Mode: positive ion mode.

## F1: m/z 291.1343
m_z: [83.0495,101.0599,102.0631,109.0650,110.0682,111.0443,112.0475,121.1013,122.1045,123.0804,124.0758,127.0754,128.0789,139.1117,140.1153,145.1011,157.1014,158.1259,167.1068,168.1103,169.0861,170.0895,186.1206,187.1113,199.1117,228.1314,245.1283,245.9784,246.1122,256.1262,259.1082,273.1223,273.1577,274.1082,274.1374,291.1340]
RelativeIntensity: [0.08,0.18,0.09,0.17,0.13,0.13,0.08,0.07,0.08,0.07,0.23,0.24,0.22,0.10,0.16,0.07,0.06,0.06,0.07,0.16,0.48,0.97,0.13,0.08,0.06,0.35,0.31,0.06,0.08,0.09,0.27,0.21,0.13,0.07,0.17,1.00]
Composition C15H19N2O4+; not identified further. Observed at 4.0 min.

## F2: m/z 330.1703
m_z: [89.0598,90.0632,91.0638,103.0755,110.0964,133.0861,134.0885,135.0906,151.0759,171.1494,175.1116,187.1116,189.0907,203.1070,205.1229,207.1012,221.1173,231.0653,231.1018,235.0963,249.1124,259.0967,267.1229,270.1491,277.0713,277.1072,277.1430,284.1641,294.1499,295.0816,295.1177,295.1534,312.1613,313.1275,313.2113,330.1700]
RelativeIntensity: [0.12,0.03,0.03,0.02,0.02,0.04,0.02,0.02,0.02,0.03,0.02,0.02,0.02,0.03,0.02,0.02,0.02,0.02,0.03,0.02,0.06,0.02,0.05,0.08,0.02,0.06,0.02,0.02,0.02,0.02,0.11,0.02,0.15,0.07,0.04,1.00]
Best ion formula, uncertain: C19H24NO4+. Estimated probability 0.55. Observed at 4.0 min.
Annotated peaks: 330.1700: precursor | 294.1499: C19H20NO2+ (2 H2O lost) | 284.1641: C18H22NO2+ (CH2O2 lost) | 277.1430: C16H21O4+ (C3H3N lost) | 270.1491: C17H20NO2+ (C2H4O2 lost) | 259.0967: C15H15O4+ (C4H9N lost) | 249.1124: C14H17O4+ (C5H7N lost) | 235.0963: C13H15O4+ (C6H9N lost) | 231.1018: C14H15O3+ (C5H9NO lost) | 231.0653: C13H11O4+ (C6H13N lost) | 221.1173: C13H17O3+ | 207.1012: C12H15O3+ | 205.1229: C13H17O2+ | 203.1070: C13H15O2+ | 189.0907: C12H13O2+ | 187.1116: C13H15O+ | 175.1116: C12H15O+ | 151.0759: C9H11O2+ | 110.0964: C7H12N+ | 103.0755: C5H11O2+
Chance of each structure for C19H23NO4 [M+H]+: Naloxol, C=CCN1CCC23c4c5ccc(O)c4OC2C(O)CCC3(O)C1C5: 0.21 | not listed: 0.79

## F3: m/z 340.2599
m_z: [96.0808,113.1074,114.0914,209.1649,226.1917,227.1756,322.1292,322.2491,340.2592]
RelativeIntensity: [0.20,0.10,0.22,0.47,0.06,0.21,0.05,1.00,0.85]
[M+H]+ of C18H33N3O3; best candidate, uncertain: O=C1CCCCCNC(=O)CCCCCNC(=O)CCCCCN1. Class: Lactams. Estimated probability 0.69. Observed at 3.8 min.
Annotated peaks: 340.2592: precursor | 322.2491: C18H32N3O2+ (H2O lost) | 227.1756: C12H23N2O2+ | 226.1917: C12H24N3O+ | 209.1649: C12H21N2O+ | 114.0914: C6H12NO+ | 113.1074: C6H13N2+ | 96.0808: C6H10N+
Chance of each structure: O=C1CCCCCNC(=O)CCCCCNC(=O)CCCCCN1 as [M+H]+: 0.69 | 6-[6-(6-aminohexanoylamino)hexanoylamino]hexanoic acid, NCCCCCC(=O)NCCCCCC(=O)NCCCCCC(=O)O as [M+H-H2O]+: 0.03 | not listed: 0.28

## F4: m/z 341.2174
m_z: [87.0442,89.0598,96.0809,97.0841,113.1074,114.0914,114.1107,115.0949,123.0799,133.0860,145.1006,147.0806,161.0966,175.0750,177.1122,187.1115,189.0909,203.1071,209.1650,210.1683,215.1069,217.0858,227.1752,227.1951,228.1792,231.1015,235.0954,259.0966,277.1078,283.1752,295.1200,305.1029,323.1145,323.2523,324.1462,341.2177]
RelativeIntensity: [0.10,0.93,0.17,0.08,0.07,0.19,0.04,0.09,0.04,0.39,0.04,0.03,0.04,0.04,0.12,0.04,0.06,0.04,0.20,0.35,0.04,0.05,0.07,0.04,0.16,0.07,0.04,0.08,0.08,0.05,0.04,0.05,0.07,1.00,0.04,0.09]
Ion C15H33O8+, likely [M+H]+ of C15H32O8; structure open. Observed at 3.8 min.

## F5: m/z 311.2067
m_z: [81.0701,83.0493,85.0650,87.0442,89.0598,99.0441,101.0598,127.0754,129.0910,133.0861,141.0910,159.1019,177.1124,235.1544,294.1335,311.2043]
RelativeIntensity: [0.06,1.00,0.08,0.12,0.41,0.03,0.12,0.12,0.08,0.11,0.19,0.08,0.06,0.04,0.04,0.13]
Ion C14H31O7+, likely [M+H]+ of C14H30O7; structure open. This scan alone may not settle the call. Estimated probability 0.92. Observed at 3.9 min.
Annotated peaks: 311.2043: precursor | 177.1124: C8H17O4+ | 159.1019: C8H15O3+ | 141.0910: C8H13O2+ | 133.0861: C6H13O3+ | 129.0910: C7H13O2+ | 127.0754: C7H11O2+ | 101.0598: C5H9O2+ | 89.0598: C4H9O2+ | 87.0442: C4H7O2+ | 85.0650: C5H9O+ | 83.0493: C5H7O+ | 81.0701: C6H9+

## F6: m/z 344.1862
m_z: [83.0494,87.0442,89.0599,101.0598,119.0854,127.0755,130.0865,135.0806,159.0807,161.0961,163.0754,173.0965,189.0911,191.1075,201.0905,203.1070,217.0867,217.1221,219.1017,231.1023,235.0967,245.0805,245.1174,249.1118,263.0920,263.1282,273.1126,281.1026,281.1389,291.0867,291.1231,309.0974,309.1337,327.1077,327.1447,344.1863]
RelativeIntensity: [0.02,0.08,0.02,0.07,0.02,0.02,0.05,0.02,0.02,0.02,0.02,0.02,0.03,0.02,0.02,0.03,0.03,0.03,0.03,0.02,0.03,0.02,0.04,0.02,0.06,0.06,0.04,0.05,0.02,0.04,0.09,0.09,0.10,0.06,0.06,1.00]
By mass alone: 135.0806 C9H11O+, 130.0865 C6H12NO2+, 127.0755 C7H11O2+, 119.0854 C9H11+, 101.0598 C5H9O2+, 89.0599 C4H9O2+, 87.0442 C4H7O2+, 83.0494 C5H7O+. Commonly read as 89.0599 (polyethylene glycol unit), though other structures fit. Observed at 3.8 min.

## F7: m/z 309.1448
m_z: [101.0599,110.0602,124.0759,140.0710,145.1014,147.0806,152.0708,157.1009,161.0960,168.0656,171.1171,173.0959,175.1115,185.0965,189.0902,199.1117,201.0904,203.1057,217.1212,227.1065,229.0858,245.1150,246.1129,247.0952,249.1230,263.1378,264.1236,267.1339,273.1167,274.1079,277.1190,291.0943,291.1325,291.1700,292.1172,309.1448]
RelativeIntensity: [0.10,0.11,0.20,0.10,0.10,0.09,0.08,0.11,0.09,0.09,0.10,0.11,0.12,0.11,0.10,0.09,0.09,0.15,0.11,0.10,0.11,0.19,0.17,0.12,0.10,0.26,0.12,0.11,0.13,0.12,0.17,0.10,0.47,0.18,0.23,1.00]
Composition C15H21N2O5+; not identified further. Estimated probability 0.99. Observed at 3.7 min.
Annotated peaks: 309.1448: precursor | 292.1172: C15H18NO5+ (NH3 lost) | 277.1190: C14H17N2O4+ (CH4O lost) | 274.1079: C15H16NO4+ (H2O + NH3 lost) | 267.1339: C13H19N2O4+ (C2H2O lost) | 264.1236: C14H18NO4+ (CH3NO lost) | 249.1230: C13H17N2O3+ (C2H4O2 lost) | 246.1129: C14H16NO3+ (CH5NO2 lost) | 229.0858: C14H13O3+ (CH8N2O2 lost) | 203.1057: C13H15O2+ | 201.0904: C13H13O2+ | 199.1117: C14H15O+ | 189.0902: C12H13O2+ | 185.0965: C13H13O+ | 175.1115: C12H15O+ | 173.0959: C12H13O+ | 171.1171: C13H15+ | 168.0656: C8H10NO3+ | 161.0960: C11H13O+ | 157.1009: C12H13+ | 152.0708: C8H10NO2+ | 147.0806: C10H11O+ | 145.1014: C11H13+ | 140.0710: C7H10NO2+ | 124.0759: C7H10NO+ | 110.0602: C6H8NO+ | 101.0599: C5H9O2+

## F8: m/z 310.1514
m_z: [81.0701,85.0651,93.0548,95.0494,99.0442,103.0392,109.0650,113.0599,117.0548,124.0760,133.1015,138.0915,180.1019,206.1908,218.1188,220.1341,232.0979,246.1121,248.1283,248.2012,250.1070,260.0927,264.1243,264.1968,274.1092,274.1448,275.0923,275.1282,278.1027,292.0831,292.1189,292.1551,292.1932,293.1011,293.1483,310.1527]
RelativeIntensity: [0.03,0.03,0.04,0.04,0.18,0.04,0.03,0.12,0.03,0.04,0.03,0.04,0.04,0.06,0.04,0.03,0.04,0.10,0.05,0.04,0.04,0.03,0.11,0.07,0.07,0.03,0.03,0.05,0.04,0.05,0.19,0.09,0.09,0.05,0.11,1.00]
By mass alone: 138.0915 C8H12NO+, 133.1015 C10H13+, 124.0760 C7H10NO+, 117.0548 C5H9O3+, 113.0599 C6H9O2+, 109.0650 C7H9O+, 103.0392 C4H7O3+, 99.0442 C5H7O2+, 95.0494 C6H7O+, 93.0548 C3H9O3+, 85.0651 C5H9O+, 81.0701 C6H9+. Observed at 4.1 min.

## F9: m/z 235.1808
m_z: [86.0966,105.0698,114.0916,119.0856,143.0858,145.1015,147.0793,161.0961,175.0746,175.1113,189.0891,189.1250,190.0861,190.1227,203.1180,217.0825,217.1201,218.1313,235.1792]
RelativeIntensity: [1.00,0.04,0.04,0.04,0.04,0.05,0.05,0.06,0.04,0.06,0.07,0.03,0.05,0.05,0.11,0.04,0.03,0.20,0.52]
Ion C14H23N2O+, likely [M+H]+ of C14H22N2O; structure open. This scan alone may not settle the call. Estimated probability 0.79. Observed at 3.9 min.
Annotated peaks: 235.1792: precursor | 190.1227: C12H16NO+ (C2H7N lost) | 175.1113: C12H15O+ (C2H8N2 lost) | 161.0961: C11H13O+ (C3H10N2 lost) | 145.1015: C11H13+ (C3H10N2O lost) | 143.0858: C11H11+ (C3H12N2O lost) | 119.0856: C9H11+ | 114.0916: C6H12NO+ | 86.0966: C5H12N+

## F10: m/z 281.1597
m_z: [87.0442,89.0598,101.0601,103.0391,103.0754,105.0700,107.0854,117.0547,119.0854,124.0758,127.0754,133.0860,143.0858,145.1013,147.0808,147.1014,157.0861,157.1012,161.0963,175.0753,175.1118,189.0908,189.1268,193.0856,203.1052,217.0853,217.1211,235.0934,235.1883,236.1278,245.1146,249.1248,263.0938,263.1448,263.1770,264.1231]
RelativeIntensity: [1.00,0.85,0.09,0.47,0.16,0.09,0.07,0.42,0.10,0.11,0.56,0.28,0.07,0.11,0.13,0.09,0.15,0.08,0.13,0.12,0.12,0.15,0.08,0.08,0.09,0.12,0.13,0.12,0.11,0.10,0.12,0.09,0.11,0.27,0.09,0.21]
Best ion formula, uncertain: C12H25O7+. Estimated probability 0.75. Observed at 3.7 min.
Annotated peaks: 193.0856: C11H13O3+ (CH12O4 lost) | 161.0963: C11H13O+ | 147.1014: C7H15O3+ | 147.0808: C10H11O+ | 145.1013: C11H13+ | 143.0858: C11H11+ | 133.0860: C6H13O3+ | 127.0754: C7H11O2+ | 119.0854: C9H11+ | 117.0547: C5H9O3+ | 107.0854: C8H11+ | 105.0700: C8H9+ | 103.0754: C5H11O2+ | 103.0391: C4H7O3+ | 101.0601: C5H9O2+ | 89.0598: C4H9O2+ | 87.0442: C4H7O2+

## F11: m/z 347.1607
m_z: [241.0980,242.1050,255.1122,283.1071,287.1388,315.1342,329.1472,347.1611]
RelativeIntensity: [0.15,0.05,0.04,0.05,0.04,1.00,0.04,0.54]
[M+H]+ of C18H22N2O5; a weak lead is COc1cc(-c2nc3c(n2O)C(=O)CC(C)(C)C3)cc(OC)c1OC or something close to it. Estimated probability 0.51. Observed at 3.9 min.
Annotated peaks: 347.1611: precursor | 315.1342: C17H19N2O4+ (CH4O lost) | 287.1388: C16H19N2O3+ (C2H4O2 lost) | 283.1071: C16H15N2O3+ (C2H8O2 lost) | 241.0980: C14H13N2O2+

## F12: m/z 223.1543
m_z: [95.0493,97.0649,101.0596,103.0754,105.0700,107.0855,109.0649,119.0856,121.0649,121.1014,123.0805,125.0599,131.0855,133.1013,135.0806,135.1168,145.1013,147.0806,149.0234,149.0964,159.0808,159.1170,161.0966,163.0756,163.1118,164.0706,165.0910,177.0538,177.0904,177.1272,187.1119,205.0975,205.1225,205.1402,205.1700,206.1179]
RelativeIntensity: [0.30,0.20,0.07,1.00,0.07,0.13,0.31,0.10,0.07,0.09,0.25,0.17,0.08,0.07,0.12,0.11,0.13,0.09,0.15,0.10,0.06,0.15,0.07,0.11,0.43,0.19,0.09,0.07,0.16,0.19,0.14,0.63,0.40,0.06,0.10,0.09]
[M+H]+ of C10H22O5; a weak lead is Tetraglyme, COCCOCCOCCOCCOC or something close to it. Observed at 3.8 min.

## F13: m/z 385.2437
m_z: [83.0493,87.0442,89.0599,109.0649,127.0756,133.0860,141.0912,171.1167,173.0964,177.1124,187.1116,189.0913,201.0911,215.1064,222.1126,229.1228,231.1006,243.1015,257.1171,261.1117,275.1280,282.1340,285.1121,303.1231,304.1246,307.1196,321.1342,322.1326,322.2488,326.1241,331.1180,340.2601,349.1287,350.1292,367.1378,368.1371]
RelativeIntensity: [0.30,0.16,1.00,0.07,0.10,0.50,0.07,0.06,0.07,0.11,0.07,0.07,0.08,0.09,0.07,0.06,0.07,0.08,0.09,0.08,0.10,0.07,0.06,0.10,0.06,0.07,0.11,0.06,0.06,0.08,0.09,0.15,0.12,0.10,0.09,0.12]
Ion C17H37O9+, likely [M+H]+ of C17H36O9; structure open. This scan alone may not settle the call. Estimated probability 0.87. Observed at 4.0 min.
Annotated peaks: 201.0911: C13H13O2+ | 189.0913: C12H13O2+ | 187.1116: C13H15O+ | 177.1124: C8H17O4+ | 173.0964: C12H13O+ | 171.1167: C13H15+ | 141.0912: C8H13O2+ | 133.0860: C6H13O3+ | 127.0756: C7H11O2+ | 109.0649: C7H9O+ | 89.0599: C4H9O2+ | 87.0442: C4H7O2+ | 83.0493: C5H7O+

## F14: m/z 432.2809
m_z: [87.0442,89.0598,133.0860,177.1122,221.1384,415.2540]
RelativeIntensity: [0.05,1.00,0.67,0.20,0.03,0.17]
[M+NH4]+ of C18H38O10, probably Nonaethylene glycol, OCCOCCOCCOCCOCCOCCOCCOCCOCCO. Class: Organooxygen compounds. Estimated probability 0.88. Observed at 3.9 min.
Annotated peaks: 415.2540: C18H39O10+ (NH3 lost) | 177.1122: C8H17O4+ | 133.0860: C6H13O3+ | 89.0598: C4H9O2+ | 87.0442: C4H7O2+
Chance of each structure for C18H38O10 [M+NH4]+: Nonaethylene glycol, OCCOCCOCCOCCOCCOCCOCCOCCOCCO: 0.88 | not listed: 0.12

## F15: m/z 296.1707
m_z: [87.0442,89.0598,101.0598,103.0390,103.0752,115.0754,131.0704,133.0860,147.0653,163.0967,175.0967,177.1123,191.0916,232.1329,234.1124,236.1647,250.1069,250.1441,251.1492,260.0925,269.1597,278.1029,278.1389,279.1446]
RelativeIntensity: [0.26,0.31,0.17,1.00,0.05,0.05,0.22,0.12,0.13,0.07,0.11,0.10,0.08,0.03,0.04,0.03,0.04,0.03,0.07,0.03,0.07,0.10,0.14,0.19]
[M+NH4]+ of C12H22O7; best candidate, uncertain: 1,4,7,10,13,16-hexaoxacyclooctadecan-2-one, O=C1COCCOCCOCCOCCOCCO1. Estimated probability 0.64. Observed at 3.7 min.
Annotated peaks: 279.1446: C12H23O7+ (NH3 lost) | 269.1597: C11H25O7+ (HCN lost) | 251.1492: C11H23O6+ (CH3NO lost) | 191.0916: C8H15O5+ | 177.1123: C8H17O4+ | 175.0967: C8H15O4+ | 163.0967: C7H15O4+ | 147.0653: C6H11O4+ | 133.0860: C6H13O3+ | 131.0704: C6H11O3+ | 115.0754: C6H11O2+ | 103.0752: C5H11O2+ | 103.0390: C4H7O3+ | 101.0598: C5H9O2+ | 89.0598: C4H9O2+ | 87.0442: C4H7O2+
Chance of each structure for C12H22O7 [M+NH4]+: 1,4,7,10,13,16-hexaoxacyclooctadecan-2-one, O=C1COCCOCCOCCOCCOCCO1: 0.64 | not listed: 0.36

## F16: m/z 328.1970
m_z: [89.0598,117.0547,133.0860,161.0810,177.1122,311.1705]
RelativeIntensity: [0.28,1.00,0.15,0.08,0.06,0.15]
[M+NH4]+ of C13H26O8, probably COC(=O)COCCOCCOCCOCCOCCO. Class: Carboxylic acids and derivatives. Estimated probability 0.73. Observed at 3.8 min.
Annotated peaks: 311.1705: C13H27O8+ (NH3 lost) | 177.1122: C8H17O4+ | 161.0810: C7H13O4+ | 133.0860: C6H13O3+ | 117.0547: C5H9O3+ | 89.0598: C4H9O2+
Chance of each structure for C13H26O8 [M+NH4]+: COC(=O)COCCOCCOCCOCCOCCO: 0.73 | not listed: 0.27

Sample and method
Source given for the study: environmental samples
MS platform: Q Exactive
Preparation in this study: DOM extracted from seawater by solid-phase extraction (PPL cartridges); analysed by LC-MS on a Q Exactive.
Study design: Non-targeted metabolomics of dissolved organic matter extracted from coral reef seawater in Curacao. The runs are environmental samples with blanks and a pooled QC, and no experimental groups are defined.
This injection: setting: coral reef; material: coral reef seawater dissolved organic matter; extract: solid-phase extraction (PPL); method: Q Exactive LC-MS
Study: DOM - Curacao Coral Reef
Keywords: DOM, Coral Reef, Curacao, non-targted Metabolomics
